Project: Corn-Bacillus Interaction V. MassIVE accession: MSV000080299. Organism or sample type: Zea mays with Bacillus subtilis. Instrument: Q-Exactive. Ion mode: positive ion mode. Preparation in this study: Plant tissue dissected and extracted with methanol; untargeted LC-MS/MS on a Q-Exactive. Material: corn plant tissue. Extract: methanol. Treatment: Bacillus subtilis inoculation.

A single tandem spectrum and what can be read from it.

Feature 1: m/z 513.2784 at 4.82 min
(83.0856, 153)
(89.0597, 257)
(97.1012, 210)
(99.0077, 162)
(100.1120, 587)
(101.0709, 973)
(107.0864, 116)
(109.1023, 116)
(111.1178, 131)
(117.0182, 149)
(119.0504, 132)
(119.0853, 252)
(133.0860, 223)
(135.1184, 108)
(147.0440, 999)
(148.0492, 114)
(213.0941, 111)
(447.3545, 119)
Small ions: 119.0853 C9H11+, 111.1178 C8H15+, 109.1023 C8H13+, 107.0864 C8H11+, 101.0709 C4H9N2O+, 100.1120 C6H14N+, 99.0077 C4H3O3+, 97.1012 C7H13+, 89.0597 C4H9O2+, 83.0856 C6H11+.
